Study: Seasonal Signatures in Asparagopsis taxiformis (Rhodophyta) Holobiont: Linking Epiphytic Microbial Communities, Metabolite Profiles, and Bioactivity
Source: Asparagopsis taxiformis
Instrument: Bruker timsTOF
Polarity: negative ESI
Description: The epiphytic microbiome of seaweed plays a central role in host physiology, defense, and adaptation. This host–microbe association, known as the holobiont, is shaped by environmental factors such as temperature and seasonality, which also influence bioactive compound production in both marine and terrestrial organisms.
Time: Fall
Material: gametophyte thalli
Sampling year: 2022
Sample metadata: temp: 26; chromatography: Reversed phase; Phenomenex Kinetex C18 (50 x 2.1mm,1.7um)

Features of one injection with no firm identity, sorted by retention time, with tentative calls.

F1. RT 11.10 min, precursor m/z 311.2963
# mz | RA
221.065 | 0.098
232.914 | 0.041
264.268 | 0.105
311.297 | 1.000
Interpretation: Ion formula probably C20H39O2-.

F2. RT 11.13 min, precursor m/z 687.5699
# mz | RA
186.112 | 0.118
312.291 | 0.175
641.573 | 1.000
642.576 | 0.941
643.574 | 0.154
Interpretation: Reads as inorganic or metal-containing ion. Confidence 0.80.

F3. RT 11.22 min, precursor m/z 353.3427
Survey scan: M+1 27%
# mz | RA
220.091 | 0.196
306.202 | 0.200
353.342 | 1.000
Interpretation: Ion formula probably C23H45O2-. This scan alone may not settle the call.

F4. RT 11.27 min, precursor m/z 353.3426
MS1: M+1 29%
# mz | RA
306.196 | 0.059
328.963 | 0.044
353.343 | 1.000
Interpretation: Ion formula C23H45O2-; adduct and structure open. This scan alone may not settle the call.

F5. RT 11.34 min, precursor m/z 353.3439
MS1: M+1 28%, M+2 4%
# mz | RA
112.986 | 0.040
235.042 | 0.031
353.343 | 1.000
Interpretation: Ion formula C23H45O2-; adduct and structure open. This scan alone may not settle the call.

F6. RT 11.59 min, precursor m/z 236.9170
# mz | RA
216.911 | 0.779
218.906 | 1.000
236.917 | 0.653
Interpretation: Reads as inorganic or metal-containing ion. This scan alone may not settle the call. Confidence 0.76.

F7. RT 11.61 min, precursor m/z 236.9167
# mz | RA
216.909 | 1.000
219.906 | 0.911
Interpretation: Reads as inorganic or metal-containing ion. This scan alone may not settle the call. Confidence 0.78.

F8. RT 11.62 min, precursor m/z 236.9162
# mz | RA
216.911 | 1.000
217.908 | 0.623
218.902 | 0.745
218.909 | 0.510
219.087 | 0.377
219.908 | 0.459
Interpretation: Reads as inorganic or metal-containing ion. This scan alone may not settle the call. Confidence 0.78.
